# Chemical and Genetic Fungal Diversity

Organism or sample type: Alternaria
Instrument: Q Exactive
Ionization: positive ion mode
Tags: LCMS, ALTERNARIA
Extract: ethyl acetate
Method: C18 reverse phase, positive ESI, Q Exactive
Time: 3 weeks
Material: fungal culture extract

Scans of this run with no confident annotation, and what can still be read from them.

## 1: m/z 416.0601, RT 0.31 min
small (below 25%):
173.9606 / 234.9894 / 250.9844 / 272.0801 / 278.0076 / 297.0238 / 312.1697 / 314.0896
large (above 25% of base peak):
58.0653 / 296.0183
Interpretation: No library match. Formula: undetermined. Small ions: 58.0653 C3H8N+.

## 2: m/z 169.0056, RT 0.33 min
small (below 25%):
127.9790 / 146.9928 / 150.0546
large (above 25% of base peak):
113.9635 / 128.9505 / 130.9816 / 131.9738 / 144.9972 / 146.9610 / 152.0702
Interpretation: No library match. Formula: undetermined.

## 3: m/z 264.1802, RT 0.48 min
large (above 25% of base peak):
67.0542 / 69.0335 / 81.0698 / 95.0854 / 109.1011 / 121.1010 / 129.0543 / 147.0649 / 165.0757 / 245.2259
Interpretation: Best ion formula, uncertain: C12H26NO5+. This ion alone may not settle the call. Confidence 0.86.
Peaks:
  165.0757 C6H13O5+
  147.0649 C6H11O4+
  129.0543 C6H9O3+
  121.1010 C9H13+
  109.1011 C8H13+
  95.0854 C7H11+
  81.0698 C6H9+
  69.0335 C4H5O+
  67.0542 C5H7+

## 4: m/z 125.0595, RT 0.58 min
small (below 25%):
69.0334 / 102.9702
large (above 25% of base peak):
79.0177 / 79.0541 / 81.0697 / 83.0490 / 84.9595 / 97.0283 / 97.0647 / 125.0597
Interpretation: Ion C7H9O2+, likely [M+H]+ of C7H8O2; structure open. Confidence 0.74.
Peaks:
  125.0597 C7H9O2+ (precursor)
  97.0647 C6H9O+
  97.0283 C5H5O2+
  83.0490 C5H7O+
  81.0697 C6H9+
  79.0541 C6H7+
  79.0177 C5H3O+
  69.0334 C4H5O+

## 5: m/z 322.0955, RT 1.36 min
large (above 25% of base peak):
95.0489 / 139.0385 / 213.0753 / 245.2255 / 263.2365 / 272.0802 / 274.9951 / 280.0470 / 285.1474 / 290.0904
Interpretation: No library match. Formula: undetermined. Small ions: 139.0385 C7H7O3+, 95.0489 C6H7O+.

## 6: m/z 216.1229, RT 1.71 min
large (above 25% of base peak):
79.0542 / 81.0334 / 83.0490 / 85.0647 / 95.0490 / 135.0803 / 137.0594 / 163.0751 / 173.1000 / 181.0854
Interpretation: Composition C10H18NO4+; not identified further. Confidence 1.00.
Peaks:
  181.0854 C10H13O3+
  163.0751 C10H11O2+
  137.0594 C8H9O2+
  135.0803 C9H11O+
  95.0490 C6H7O+
  85.0647 C5H9O+
  83.0490 C5H7O+
  81.0334 C5H5O+
  79.0542 C6H7+

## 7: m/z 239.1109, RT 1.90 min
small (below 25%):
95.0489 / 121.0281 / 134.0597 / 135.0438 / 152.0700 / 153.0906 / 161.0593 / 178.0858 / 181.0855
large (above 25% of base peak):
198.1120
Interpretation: Composition C12H16NO4+; not identified further. What was isolated is the M+1 isotope of that ion. Confidence 0.96.

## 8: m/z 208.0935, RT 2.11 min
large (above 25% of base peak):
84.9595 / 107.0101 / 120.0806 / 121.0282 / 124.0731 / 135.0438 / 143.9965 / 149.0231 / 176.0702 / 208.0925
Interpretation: Best ion formula, uncertain: C9H15NNaO3+. This ion alone may not settle the call. Confidence 0.75.
Peaks:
  208.0925 C9H15NNaO3+ (precursor)
  135.0438 C8H7O2+
  124.0731 C5H11NNaO+
  121.0282 C7H5O2+
  120.0806 C8H10N+
  107.0101 C4H4NaO2+

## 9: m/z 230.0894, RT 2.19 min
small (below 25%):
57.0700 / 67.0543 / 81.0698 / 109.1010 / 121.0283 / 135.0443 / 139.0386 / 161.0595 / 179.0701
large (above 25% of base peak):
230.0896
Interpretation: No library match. Formula: undetermined. Small ions: 109.1010 C8H13+, 81.0698 C6H9+, 67.0543 C5H7+, 57.0700 C4H9+.

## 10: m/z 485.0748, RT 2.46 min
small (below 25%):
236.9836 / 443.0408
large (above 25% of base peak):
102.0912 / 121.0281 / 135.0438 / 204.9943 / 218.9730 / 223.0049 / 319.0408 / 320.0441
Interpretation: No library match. Formula: undetermined. Small ions: 102.0912 C5H12NO+.

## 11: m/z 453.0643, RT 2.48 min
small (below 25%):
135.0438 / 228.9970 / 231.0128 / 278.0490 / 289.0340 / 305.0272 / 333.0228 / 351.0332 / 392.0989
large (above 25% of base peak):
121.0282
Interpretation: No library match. Tentative formulas, best first: C13H18N4O12P+ (score 0.54, explains 93%). If right, neutral C13H17N4O12P, [M+H]+. If C13H18N4O12P+: assigned ions: 351.0332 C9H12N4O9P+, 333.0228 C9H10N4O8P+, 135.0438 C8H7O2+, 121.0282 C7H5O2+.

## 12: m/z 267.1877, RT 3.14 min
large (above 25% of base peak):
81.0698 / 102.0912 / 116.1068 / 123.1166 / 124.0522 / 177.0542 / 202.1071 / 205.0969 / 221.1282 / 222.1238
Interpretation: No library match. Formula: undetermined. Small ions: 123.1166 C9H15+, 81.0698 C6H9+.

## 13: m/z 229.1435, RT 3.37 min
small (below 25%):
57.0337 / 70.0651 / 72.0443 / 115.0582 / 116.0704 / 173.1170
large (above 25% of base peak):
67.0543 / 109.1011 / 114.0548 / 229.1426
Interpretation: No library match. Formula: undetermined. Small ions: 173.1170 C9H17O3+, 109.1011 C8H13+, 70.0651 C4H8N+, 67.0543 C5H7+, 57.0337 C3H5O+.

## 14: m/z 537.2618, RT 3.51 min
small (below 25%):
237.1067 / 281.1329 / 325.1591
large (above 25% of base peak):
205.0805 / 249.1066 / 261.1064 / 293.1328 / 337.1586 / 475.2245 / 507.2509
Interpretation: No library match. Formula: undetermined. Neutral losses: CH2O to 507.2509.

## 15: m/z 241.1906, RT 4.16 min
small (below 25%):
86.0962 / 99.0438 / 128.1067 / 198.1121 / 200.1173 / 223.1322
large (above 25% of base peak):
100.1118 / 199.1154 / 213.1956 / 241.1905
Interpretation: Ion C13H25N2O2+, likely [M+H]+ of C13H24N2O2; structure open. Likely class: Carboxylic acids and derivatives. Confidence 0.98.
Structure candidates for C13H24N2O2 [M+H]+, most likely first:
  3,6-di(butan-2-yl)-1-methylpiperazine-2,5-dione, CCC(C)C1NC(=O)C(C(C)CC)N(C)C1=O: 0.11
  other: 0.89
Peaks:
  241.1905 C13H25N2O2+ (precursor)
  213.1956 C12H25N2O+
  128.1067 C7H14NO+
  100.1118 C6H14N+
  99.0438 C5H7O2+
  86.0962 C5H12N+

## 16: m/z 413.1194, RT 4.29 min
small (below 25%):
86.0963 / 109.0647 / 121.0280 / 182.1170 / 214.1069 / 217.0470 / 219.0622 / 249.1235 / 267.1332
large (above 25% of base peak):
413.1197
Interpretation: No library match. Formula: undetermined. Small ions: 109.0647 C7H9O+, 86.0963 C5H12N+. Often a marker: 86.0963 (leucine or isoleucine immonium); isomers are possible.

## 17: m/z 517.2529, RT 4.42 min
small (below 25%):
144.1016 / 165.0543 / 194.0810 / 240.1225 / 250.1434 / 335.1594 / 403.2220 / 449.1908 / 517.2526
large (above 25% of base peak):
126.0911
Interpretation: Best ion formula, uncertain: C27H37N2O8+. Confidence 0.57.
Peaks:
  517.2526 C27H37N2O8+ (precursor)
  449.1908 C22H29N2O8+
  403.2220 C22H31N2O5+
  335.1594 C17H23N2O5+
  250.1434 C14H20NO3+
  240.1225 C12H18NO4+
  194.0810 C10H12NO3+
  165.0543 C9H9O3+
  144.1016 C7H14NO2+
  126.0911 C7H12NO+

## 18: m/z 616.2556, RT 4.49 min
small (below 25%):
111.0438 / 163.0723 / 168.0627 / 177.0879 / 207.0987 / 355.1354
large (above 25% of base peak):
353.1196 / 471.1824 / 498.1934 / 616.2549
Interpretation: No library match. Tentative formulas, best first: C26H43NNaO14+ (score 0.13, explains 97%). Small ions: 111.0438 C6H7O2+.

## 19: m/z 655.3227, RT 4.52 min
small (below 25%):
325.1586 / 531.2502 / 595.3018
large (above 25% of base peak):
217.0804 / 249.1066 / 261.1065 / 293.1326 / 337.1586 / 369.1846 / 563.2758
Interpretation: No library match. Formula: undetermined. Neutral losses: C2H4O2 to 595.3018.

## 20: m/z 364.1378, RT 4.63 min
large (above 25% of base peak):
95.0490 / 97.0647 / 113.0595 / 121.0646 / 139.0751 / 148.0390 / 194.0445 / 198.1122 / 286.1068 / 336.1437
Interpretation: Best ion formula, uncertain: C18H22NO7+. Confidence 0.74.
Structure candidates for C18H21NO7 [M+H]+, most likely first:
  COCC1OC(CON2C(=O)c3ccccc3C2=O)C2OC(C)(C)OC12: 0.21
  COC(=O)C1CC(OC(C)=O)CC(Oc2cn(C)c3ccc(O)cc23)O1: 0.05
  CCc1ccc(OC2CC(OC(C)=O)CC(C(=O)OC)O2)c(OC#N)c1: 0.04
  other: 0.70
Peaks:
  336.1437 C17H22NO6+
  286.1068 C16H16NO4+
  198.1122 C10H16NO3+
  194.0445 C9H8NO4+
  148.0390 C8H6NO2+
  139.0751 C8H11O2+
  121.0646 C8H9O+
  113.0595 C6H9O2+
  97.0647 C6H9O+
  95.0490 C6H7O+

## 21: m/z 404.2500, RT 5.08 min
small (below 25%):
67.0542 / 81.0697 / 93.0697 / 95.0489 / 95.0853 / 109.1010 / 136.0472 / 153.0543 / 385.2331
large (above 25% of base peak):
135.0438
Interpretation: Best ion formula, uncertain: C24H35O5+. What was isolated is the M+1 isotope of that ion. Confidence 0.80.

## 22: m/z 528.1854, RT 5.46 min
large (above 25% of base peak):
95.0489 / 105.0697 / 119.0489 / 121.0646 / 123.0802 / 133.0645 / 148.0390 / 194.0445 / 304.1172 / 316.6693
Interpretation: Best ion formula, uncertain: C27H30NO10+. Confidence 0.83.
Peaks:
  304.1172 C16H18NO5+
  194.0445 C9H8NO4+
  148.0390 C8H6NO2+
  133.0645 C9H9O+
  123.0802 C8H11O+
  121.0646 C8H9O+
  119.0489 C8H7O+
  105.0697 C8H9+
  95.0489 C6H7O+

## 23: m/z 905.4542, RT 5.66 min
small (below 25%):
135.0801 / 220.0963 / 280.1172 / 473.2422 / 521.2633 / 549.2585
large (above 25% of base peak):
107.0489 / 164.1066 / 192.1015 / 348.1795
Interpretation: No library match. Formula: undetermined. Small ions: 164.1066 C10H14NO+, 135.0801 C9H11O+, 107.0489 C7H7O+.

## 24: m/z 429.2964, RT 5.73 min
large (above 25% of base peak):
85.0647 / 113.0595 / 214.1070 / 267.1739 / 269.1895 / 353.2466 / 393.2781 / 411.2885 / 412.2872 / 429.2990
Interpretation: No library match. Formula: undetermined. Small ions: 113.0595 C6H9O2+, 85.0647 C5H9O+.

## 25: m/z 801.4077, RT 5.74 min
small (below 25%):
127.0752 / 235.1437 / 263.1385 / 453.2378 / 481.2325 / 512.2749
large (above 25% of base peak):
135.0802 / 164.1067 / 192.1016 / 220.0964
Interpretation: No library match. Formula: undetermined. Small ions: 164.1067 C10H14NO+, 135.0802 C9H11O+, 127.0752 C7H11O2+.

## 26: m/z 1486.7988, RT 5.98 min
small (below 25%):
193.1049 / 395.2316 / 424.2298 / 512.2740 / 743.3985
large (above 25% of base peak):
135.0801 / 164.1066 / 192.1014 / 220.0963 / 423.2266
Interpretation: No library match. Formula: undetermined. Small ions: 164.1066 C10H14NO+, 135.0801 C9H11O+.

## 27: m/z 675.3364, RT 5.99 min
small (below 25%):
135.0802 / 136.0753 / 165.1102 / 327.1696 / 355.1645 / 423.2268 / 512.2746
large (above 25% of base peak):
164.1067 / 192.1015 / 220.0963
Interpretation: Best ion formula, uncertain: C37H47N4O8+. Confidence 0.51.
Peaks:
  512.2746 C28H38N3O6+
  423.2268 C25H31N2O4+
  355.1645 C20H23N2O4+
  327.1696 C19H23N2O3+
  220.0963 C12H14NO3+
  192.1015 C11H14NO2+
  164.1067 C10H14NO+
  136.0753 C8H10NO+
  135.0802 C9H11O+

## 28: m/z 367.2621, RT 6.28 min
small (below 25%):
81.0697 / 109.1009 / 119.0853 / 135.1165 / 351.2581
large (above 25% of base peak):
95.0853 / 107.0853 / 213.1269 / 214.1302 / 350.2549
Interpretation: Best ion formula, uncertain: C25H35O2+. Much of the strong signal is not assigned to this ion.

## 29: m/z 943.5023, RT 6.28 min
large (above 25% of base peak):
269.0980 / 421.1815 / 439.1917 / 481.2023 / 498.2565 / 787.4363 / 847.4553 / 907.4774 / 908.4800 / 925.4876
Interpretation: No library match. Formula: undetermined.

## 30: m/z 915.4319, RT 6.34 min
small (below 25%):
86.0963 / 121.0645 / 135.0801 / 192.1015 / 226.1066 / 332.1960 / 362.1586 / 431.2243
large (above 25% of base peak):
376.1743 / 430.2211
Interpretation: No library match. Formula: undetermined. Small ions: 135.0801 C9H11O+, 121.0645 C8H9O+, 86.0963 C5H12N+.

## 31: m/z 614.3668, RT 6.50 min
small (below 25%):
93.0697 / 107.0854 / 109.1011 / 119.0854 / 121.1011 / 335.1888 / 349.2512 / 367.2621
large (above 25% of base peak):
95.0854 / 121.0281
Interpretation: Best ion formula, uncertain: C35H52NO8+. This ion alone may not settle the call. Confidence 0.73.
Peaks:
  367.2621 C25H35O2+
  349.2512 C25H33O+
  121.1011 C9H13+
  121.0281 C7H5O2+
  119.0854 C9H11+
  109.1011 C8H13+
  107.0854 C8H11+
  95.0854 C7H11+
  93.0697 C7H9+

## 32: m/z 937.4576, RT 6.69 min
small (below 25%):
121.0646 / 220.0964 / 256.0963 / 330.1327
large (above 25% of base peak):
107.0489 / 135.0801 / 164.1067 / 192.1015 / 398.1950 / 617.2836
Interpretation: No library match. Formula: undetermined. Small ions: 164.1067 C10H14NO+, 135.0801 C9H11O+, 121.0646 C8H9O+, 107.0489 C7H7O+.

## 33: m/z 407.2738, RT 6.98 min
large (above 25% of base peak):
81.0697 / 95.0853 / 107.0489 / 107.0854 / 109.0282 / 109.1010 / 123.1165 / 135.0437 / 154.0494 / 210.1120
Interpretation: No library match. Formula: undetermined. Small ions: 154.0494 C7H8NO3+, 123.1165 C9H15+, 109.1010 C8H13+, 109.0282 C6H5O2+, 107.0854 C8H11+, 107.0489 C7H7O+, 95.0853 C7H11+, 81.0697 C6H9+.

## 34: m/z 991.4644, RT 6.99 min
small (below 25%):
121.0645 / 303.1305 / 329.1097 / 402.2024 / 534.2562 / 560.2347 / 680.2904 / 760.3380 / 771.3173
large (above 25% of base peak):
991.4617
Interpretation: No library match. Formula: undetermined. Small ions: 121.0645 C8H9O+.
